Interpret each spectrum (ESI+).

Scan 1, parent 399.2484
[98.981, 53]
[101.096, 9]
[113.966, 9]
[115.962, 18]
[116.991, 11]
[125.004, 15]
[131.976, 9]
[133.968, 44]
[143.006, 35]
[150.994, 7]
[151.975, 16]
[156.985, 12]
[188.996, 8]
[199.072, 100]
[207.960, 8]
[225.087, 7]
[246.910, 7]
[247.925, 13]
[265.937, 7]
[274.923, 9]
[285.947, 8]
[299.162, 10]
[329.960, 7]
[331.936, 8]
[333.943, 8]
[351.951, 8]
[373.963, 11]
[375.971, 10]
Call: [M+H]+ of C18H39O7P; best candidate, uncertain: Tri(butoxyethyl)phosphate, CCCCOCCOP(=O)(OCCOCCCC)OCCOCCCC. Some main peaks are unassigned, so the spectrum may be mixed. Retention time: 12.8 min.

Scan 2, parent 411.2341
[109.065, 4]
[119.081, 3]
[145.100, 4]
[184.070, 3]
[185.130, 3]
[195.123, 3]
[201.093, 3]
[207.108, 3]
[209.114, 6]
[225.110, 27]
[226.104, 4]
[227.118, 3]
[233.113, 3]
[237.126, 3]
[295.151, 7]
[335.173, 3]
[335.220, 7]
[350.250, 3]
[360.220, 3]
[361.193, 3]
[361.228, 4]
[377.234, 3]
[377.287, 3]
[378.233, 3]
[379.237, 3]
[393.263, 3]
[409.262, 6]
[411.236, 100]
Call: Fragments with one fitting formula: 109.065 C7H9O+. Retention time: 6.0 min.

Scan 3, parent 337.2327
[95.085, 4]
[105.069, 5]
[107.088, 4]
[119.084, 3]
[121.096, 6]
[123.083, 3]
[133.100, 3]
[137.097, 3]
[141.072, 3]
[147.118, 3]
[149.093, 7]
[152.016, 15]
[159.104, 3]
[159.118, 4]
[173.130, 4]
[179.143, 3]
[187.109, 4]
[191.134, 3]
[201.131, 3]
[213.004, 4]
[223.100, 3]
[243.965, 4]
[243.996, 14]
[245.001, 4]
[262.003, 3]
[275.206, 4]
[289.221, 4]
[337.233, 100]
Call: Fragments with one fitting formula: 105.069 C8H9+, 95.085 C7H11+. Retention time: 6.6 min.

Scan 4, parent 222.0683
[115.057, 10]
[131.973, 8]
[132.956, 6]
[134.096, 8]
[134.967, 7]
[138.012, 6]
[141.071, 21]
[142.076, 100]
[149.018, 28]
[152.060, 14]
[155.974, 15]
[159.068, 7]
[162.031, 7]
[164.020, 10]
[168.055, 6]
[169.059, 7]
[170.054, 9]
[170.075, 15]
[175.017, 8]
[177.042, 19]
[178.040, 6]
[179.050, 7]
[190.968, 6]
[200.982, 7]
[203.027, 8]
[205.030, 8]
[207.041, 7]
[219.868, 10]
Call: Ion formula C12H13ClNO+; adduct and structure open. This scan alone may not settle the call. Retention time: 12.7 min.

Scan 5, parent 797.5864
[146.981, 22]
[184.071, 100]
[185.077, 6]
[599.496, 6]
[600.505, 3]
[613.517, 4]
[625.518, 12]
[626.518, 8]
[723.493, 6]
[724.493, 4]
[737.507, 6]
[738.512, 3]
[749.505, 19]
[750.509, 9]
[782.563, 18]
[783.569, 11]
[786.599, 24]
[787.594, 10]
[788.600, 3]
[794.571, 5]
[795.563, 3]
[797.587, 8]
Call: Ion formula probably C45H83NO8P+. Retention time: 9.1 min.

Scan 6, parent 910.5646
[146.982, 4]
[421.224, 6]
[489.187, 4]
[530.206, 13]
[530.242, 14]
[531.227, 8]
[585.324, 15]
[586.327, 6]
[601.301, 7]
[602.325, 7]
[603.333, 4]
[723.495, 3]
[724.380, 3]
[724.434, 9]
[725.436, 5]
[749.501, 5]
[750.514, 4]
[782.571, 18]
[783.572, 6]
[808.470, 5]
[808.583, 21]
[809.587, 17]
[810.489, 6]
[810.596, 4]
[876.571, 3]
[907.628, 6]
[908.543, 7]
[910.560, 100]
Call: Mass differences fit H2S to 876.571. Retention time: 9.7 min.

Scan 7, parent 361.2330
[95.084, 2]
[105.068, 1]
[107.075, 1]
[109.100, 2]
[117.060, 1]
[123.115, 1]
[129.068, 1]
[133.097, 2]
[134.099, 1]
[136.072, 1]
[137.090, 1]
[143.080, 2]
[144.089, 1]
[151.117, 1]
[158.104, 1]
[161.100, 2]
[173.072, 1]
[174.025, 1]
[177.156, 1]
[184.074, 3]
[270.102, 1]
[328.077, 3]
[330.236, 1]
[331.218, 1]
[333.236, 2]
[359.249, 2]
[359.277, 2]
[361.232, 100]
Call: Mass differences fit CO to 333.236. Retention time: 7.0 min.

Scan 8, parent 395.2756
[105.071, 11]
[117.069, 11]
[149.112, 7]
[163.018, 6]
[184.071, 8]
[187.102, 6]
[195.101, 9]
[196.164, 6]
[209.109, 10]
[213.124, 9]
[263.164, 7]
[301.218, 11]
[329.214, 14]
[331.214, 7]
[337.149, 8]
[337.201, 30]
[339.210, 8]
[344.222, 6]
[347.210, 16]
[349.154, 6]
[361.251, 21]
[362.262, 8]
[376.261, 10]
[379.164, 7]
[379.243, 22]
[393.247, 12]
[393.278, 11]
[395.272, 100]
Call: Fragments with one fitting formula: 117.069 C9H9+. Retention time: 6.5 min.

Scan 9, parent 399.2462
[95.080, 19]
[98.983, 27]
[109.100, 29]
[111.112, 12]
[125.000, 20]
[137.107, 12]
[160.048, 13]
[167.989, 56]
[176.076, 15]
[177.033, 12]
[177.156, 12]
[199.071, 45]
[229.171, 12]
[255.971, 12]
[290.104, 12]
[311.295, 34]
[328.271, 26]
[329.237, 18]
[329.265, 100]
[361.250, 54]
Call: Ion formula probably C18H40O7P+. This scan alone may not settle the call. Some main peaks are unassigned, so the spectrum may be mixed. Retention time: 9.0 min.

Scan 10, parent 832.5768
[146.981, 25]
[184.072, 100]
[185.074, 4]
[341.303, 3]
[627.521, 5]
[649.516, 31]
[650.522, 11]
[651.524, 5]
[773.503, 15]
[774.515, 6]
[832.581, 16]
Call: Mass differences fit C3H9N to 773.503. Ion formula probably C46H84NNaO8P+. Retention time: 8.0 min.

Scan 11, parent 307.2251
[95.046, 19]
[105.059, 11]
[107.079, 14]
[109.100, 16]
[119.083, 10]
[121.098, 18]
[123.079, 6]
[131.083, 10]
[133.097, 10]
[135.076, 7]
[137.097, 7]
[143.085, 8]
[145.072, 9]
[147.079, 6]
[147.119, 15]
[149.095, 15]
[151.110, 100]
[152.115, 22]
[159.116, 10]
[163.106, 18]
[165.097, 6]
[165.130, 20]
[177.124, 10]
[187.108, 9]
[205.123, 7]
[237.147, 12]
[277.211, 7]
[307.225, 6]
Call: Ion formula C19H31O3+; adduct and structure open. Some main peaks are unassigned, so the spectrum may be mixed. Retention time: 7.4 min.

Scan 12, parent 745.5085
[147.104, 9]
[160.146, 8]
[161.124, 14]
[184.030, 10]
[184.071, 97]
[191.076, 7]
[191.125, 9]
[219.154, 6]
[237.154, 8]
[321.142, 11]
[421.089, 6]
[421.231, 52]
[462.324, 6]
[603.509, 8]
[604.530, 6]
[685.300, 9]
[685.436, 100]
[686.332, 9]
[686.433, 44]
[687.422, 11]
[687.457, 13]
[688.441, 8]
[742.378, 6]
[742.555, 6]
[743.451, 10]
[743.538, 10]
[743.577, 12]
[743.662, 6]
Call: Mass differences fit C3H9N to 686.433. Ion formula probably C39H74N2O9P+. This scan alone may not settle the call. Retention time: 9.9 min.

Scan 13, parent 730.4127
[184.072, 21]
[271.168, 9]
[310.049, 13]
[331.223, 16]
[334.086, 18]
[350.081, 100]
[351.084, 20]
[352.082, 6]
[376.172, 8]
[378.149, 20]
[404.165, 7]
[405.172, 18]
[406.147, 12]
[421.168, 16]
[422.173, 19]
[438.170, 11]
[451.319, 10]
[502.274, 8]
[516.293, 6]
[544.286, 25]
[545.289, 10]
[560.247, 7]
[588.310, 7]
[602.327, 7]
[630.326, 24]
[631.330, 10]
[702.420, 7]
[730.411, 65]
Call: Tentative formulas, best first: C40H60NO11+ (100% of fragment height). Retention time: 8.9 min.

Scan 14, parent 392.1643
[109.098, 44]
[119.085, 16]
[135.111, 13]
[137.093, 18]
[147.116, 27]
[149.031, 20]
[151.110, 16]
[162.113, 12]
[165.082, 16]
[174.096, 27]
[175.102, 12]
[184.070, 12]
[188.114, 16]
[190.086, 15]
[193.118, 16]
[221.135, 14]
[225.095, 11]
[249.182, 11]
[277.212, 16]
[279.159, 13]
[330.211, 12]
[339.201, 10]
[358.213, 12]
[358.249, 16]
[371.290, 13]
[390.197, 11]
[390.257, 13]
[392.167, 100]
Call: Fragments with one fitting formula: 147.116 C11H15+, 135.111 C5H15N2O2+, 119.085 C9H11+. Retention time: 6.8 min.

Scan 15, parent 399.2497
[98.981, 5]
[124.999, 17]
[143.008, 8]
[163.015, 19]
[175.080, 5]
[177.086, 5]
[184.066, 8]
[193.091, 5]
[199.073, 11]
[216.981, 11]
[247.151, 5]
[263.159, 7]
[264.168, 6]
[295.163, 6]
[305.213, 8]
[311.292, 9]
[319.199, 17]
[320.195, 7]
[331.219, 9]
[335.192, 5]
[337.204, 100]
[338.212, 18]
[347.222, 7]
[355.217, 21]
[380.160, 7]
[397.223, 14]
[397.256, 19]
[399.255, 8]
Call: Ion formula probably C18H40O7P+. This scan alone may not settle the call. Some main peaks are unassigned, so the spectrum may be mixed. Retention time: 6.7 min.

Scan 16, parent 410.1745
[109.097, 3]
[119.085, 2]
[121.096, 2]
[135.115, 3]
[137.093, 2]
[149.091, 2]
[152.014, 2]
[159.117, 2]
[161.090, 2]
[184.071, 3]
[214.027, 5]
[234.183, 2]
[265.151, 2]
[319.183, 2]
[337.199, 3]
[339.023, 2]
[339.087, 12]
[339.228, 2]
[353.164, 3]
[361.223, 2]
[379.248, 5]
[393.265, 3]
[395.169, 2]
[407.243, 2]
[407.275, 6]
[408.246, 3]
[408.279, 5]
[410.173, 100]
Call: Fragments with one fitting formula: 161.090 C6H13N2O3+, 149.091 C5H13N2O3+, 119.085 C9H11+. Retention time: 6.4 min.

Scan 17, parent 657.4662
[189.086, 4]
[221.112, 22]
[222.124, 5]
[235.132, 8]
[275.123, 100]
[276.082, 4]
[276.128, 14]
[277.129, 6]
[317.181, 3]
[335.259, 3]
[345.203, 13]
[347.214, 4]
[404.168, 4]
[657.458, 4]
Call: Tentative formulas, best first: C35H65N2O9+ (87% of fragment height). Retention time: 9.4 min.

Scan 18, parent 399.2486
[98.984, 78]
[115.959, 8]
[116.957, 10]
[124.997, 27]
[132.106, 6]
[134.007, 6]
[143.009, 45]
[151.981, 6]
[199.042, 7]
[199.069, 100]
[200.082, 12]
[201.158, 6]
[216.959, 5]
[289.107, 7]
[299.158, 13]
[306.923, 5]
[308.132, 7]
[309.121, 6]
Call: Ion formula probably C18H40O7P+. Retention time: 13.8 min.

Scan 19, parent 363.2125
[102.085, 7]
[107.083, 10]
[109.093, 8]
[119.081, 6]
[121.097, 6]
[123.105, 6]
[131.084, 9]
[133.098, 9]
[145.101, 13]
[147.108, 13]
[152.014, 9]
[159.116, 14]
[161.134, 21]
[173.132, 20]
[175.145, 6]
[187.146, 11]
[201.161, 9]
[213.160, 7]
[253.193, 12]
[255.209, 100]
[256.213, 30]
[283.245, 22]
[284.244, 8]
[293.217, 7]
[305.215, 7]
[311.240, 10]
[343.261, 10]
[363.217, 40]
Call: Mass differences fit HPO3 to 283.245. Fragments with one fitting formula: 173.132 C13H17+, 159.116 C12H15+, 145.101 C11H13+. Retention time: 6.0 min.

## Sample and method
Source given for the study: animalia
Instrument: maXis
Preparation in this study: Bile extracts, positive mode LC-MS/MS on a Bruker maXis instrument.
Material: bile
Method: positive mode LC-MS/MS, maXis
Title: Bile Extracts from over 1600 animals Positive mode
